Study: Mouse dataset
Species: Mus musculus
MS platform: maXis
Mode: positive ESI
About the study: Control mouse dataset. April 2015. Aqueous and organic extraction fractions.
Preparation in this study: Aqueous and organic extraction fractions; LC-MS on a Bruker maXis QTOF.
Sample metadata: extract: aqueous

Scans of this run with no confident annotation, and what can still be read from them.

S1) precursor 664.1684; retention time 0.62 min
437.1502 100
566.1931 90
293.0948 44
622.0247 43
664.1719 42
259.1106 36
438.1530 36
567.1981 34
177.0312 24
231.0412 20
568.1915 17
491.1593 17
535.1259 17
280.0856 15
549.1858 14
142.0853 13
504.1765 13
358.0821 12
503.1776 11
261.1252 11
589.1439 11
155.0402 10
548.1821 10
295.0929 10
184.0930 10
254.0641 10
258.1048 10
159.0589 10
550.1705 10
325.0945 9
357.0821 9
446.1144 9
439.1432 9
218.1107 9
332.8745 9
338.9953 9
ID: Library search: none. No confident formula. Losses from the precursor: H3PO4 to 566.1931, C5H7NO3 to 535.1259.

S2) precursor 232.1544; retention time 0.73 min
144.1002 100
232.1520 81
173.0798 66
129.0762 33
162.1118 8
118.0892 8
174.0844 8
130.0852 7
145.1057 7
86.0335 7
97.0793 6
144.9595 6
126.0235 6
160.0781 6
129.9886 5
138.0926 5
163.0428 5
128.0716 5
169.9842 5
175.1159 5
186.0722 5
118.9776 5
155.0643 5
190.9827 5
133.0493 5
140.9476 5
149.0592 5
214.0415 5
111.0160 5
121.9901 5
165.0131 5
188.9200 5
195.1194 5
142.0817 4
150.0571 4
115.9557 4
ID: Best ion formula, uncertain: C11H22NO4+.

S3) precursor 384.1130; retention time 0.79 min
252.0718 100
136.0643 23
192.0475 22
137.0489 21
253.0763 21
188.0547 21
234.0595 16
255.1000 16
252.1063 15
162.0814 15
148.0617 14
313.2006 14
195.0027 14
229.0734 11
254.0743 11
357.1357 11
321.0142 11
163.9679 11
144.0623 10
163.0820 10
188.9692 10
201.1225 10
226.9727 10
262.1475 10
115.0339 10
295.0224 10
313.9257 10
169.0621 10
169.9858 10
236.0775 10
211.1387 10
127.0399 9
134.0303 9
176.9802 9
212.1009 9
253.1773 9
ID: [M+H]+ of C14H17N5O8; best candidate, uncertain: S-N6-succinyladenosine, O=C(O)CC(Nc1ncnc2c1ncn2C1OC(CO)C(O)C1O)C(=O)O. Confidence 0.53.
Chance of each structure for C14H17N5O8 [M+H]+: 0.53 S-N6-succinyladenosine, O=C(O)CC(Nc1ncnc2c1ncn2C1OC(CO)C(O)C1O)C(=O)O; 0.47 not listed
Annotated peaks: m/z 148.0617 C6H6N5+; m/z 163.0820 C4H11N4O3+; m/z 188.0547 C7H10NO5+; m/z 212.1009 C9H14N3O3+; m/z 234.0595 C8H12NO7+; m/z 236.0775 C9H10N5O3+; m/z 252.0718 C9H10N5O4+

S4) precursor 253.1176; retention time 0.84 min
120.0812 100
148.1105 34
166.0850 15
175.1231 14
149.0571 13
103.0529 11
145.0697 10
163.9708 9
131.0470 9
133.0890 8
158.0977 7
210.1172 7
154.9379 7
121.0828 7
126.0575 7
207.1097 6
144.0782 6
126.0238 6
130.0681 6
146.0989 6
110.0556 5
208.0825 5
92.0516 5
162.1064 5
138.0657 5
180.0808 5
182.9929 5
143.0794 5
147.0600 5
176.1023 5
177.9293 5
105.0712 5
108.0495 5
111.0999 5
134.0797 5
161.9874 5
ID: C12H17N2O4+; most likely C12H16N2O4 as [M+H]+. No structure assigned. Confidence 0.82.
Annotated peaks: m/z 103.0529 C8H7+; m/z 120.0812 C8H10N+; m/z 134.0797 C5H12NO3+; m/z 166.0850 C9H12NO2+ (C3H5NO2 lost); m/z 175.1231 C11H15N2+ (CH2O4 lost)

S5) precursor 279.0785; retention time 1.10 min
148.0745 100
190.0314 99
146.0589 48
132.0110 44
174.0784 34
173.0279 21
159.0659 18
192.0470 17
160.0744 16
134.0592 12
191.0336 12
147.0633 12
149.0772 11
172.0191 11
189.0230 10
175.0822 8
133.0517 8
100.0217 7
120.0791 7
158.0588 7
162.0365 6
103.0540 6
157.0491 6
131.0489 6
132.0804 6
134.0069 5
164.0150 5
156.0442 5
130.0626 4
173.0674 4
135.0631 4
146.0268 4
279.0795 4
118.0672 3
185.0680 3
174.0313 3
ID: [M+H]+ of C13H14N2O3S; best candidate, uncertain: O=C(O)C1CSC(Cc2c[nH]c3ccc(O)cc23)N1. Class: Carboxylic acids and derivatives. Confidence 0.62.
Chance of each structure for C13H14N2O3S [M+H]+: 0.62 O=C(O)C1CSC(Cc2c[nH]c3ccc(O)cc23)N1; 0.38 not listed
Annotated peaks: m/z 100.0217 C4H6NS+; m/z 103.0540 C8H7+; m/z 131.0489 C9H7O+; m/z 132.0110 C4H6NO2S+; m/z 132.0804 C9H10N+; m/z 134.0592 C8H8NO+; m/z 146.0589 C9H8NO+; m/z 148.0745 C9H10NO+; m/z 156.0442 C10H6NO+; m/z 158.0588 C10H8NO+; m/z 160.0744 C10H10NO+; m/z 162.0365 C9H8NS+; m/z 164.0150 C8H6NOS+; m/z 172.0191 C7H8O3S+•; m/z 173.0279 C10H7NS+•; m/z 174.0784 C10H10N2O+•; m/z 190.0314 C10H8NOS+ (C3H7NO2 lost); m/z 192.0470 C10H10NOS+ (C3H5NO2 lost); m/z 279.0795 precursor

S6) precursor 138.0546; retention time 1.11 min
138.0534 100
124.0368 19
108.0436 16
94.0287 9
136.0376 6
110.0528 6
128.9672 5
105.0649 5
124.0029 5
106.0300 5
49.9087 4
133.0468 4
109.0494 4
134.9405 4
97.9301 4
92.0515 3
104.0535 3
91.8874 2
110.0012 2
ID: Ion formula C7H8NO2+; adduct and structure open.

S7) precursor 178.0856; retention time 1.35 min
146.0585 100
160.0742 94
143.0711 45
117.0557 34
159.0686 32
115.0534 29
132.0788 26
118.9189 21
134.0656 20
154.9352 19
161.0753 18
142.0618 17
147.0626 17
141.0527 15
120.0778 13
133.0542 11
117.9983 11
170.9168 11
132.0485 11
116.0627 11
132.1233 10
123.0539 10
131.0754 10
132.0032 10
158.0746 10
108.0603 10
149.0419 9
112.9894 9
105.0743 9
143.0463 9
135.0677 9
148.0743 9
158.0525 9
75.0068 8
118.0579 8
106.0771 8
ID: [M+H]+ of C10H11NO2; best candidate, uncertain: 5-Hydroxytryptophol, OCCc1c[nH]c2ccc(O)cc12.

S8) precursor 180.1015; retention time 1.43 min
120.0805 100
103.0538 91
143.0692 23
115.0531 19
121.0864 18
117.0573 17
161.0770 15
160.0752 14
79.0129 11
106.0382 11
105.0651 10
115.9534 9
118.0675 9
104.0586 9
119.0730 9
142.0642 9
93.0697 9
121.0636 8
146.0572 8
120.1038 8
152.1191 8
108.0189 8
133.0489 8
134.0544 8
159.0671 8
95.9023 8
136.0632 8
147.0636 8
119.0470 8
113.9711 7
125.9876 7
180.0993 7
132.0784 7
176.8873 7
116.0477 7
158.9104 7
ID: C10H14NO2+; most likely C10H13NO2 as [M+H]+. No structure assigned. Confidence 0.85.
Annotated peaks: m/z 93.0697 C7H9+ (C3H5NO2 lost); m/z 103.0538 C8H7+ (C2H7NO2 lost); m/z 115.0531 C9H7+ (CH7NO2 lost); m/z 117.0573 C8H7N+•; m/z 120.0805 C8H10N+ (C2H4O2 lost); m/z 121.0636 C8H9O+ (C2H5NO lost); m/z 180.0993 precursor

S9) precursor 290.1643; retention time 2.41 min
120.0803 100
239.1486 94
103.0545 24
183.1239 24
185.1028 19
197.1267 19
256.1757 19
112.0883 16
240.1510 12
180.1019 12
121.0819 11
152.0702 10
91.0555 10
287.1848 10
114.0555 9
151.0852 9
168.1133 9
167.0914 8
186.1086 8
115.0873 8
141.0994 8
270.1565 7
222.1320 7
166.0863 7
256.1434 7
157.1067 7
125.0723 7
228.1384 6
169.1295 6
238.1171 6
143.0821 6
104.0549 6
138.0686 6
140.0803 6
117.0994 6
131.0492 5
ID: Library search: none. No confident formula. Losses from the precursor: H2S to 256.1757. By mass alone: 114.0555 C5H8NO2+, 103.0545 C8H7+.

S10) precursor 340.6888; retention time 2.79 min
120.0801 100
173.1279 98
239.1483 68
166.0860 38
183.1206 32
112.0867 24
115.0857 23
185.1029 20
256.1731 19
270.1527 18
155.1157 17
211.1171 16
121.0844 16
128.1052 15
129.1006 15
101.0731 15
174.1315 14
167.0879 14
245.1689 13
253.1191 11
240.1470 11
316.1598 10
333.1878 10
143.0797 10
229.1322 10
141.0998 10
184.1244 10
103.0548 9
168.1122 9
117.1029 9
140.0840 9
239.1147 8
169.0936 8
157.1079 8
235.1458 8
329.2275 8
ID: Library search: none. No confident formula. By mass alone: 120.0801 C8H10N+, 115.0857 C5H11N2O+, 103.0548 C8H7+.

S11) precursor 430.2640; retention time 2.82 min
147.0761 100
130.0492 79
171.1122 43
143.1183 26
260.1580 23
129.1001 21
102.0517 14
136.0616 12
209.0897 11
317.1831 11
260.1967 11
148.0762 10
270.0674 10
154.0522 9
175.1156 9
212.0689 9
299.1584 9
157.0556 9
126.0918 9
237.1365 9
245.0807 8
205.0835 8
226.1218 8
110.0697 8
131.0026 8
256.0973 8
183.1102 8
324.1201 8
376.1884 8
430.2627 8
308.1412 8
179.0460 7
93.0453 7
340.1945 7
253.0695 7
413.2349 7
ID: Best ion formula, uncertain: C19H36N5O6+. Confidence 0.55.
Annotated peaks: m/z 93.0453 C5H5N2+; m/z 126.0918 C7H12NO+; m/z 130.0492 C5H8NO3+; m/z 136.0616 C5H6N5+; m/z 143.1183 C7H15N2O+; m/z 147.0761 C5H11N2O3+; m/z 171.1122 C8H15N2O2+; m/z 212.0689 C13H10NO2+; m/z 226.1218 C15H16NO+; m/z 237.1365 C16H17N2+; m/z 260.1580 C11H22N3O4+; m/z 260.1967 C12H26N3O3+; m/z 299.1584 C14H23N2O5+; m/z 340.1945 C15H26N5O4+ (C4H10O2 lost); m/z 430.2627 precursor

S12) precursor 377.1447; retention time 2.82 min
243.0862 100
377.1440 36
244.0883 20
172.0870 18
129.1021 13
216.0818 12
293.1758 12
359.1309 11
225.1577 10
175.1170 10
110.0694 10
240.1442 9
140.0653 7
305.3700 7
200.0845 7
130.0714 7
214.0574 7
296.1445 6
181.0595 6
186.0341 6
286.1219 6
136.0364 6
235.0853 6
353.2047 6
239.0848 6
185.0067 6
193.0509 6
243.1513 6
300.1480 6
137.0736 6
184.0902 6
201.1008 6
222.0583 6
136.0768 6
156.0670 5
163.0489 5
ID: [M+H]+ of C17H20N4O6; best candidate, uncertain: Riboflavin, Cc1cc2nc3c(=O)[nH]c(=O)nc-3n(CC(O)C(O)C(O)CO)c2cc1C. Confidence 0.58.
Chance of each structure for C17H20N4O6 [M+H]+: 0.58 Riboflavin, Cc1cc2nc3c(=O)[nH]c(=O)nc-3n(CC(O)C(O)C(O)CO)c2cc1C; 0.08 Cc1ccc2c(nc3c(=O)[nH]c(=O)nc-3n2CC(O)C(O)C(O)CO)c1C; 0.34 not listed
Annotated peaks: m/z 163.0489 C8H7N2O2+; m/z 172.0870 C10H10N3+; m/z 181.0595 C8H9N2O3+; m/z 185.0067 C7H5O6+; m/z 201.1008 C12H13N2O+; m/z 235.0853 C15H11N2O+; m/z 377.1440 precursor

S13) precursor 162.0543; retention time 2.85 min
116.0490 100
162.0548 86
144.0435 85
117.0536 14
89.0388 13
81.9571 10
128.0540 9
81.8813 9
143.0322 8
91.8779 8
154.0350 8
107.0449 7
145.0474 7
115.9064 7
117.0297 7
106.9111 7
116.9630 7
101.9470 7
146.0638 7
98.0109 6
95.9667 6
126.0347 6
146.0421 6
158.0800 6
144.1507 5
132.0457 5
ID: C9H8NO2+; most likely C9H7NO2 as [M+H]+. No structure assigned. This scan alone may not settle the call. Confidence 0.93.
Chance of each structure for C9H7NO2 [M+H]+: 0.12 2,8-Quinolinediol, O=c1ccc2cccc(O)c2[nH]1; 0.04 quinoline-2,6-diol, Oc1ccc2nc(O)ccc2c1; 0.04 Quinoline-4,8-diol, Oc1ccnc2c(O)cccc12; 0.80 not listed
Annotated peaks: m/z 89.0388 C7H5+ (C2H3NO2 lost); m/z 116.0490 C8H6N+ (CH2O2 lost); m/z 144.0435 C9H6NO+ (H2O lost); m/z 162.0548 precursor

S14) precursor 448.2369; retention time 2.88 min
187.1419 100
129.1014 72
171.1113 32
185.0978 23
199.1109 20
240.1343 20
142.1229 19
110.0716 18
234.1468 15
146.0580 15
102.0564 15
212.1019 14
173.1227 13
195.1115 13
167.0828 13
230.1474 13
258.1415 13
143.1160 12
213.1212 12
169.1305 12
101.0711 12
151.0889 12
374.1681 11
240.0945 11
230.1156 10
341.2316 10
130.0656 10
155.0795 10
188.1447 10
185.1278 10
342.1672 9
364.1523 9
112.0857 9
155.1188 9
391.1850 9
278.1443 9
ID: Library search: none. No confident formula. By mass alone: 142.1229 C8H16NO+, 130.0656 C9H8N+, 112.0857 C5H10N3+, 101.0711 C4H9N2O+.

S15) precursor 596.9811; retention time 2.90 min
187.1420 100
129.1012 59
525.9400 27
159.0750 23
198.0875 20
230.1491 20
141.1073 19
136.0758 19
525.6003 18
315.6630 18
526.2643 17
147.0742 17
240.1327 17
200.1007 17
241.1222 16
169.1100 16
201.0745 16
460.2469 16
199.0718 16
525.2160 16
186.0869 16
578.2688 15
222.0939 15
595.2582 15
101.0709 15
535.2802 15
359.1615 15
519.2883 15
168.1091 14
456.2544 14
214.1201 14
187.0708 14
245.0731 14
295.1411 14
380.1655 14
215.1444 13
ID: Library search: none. No confident formula. By mass alone: 159.0750 C6H11N2O3+, 136.0758 C8H10NO+, 101.0709 C4H9N2O+.
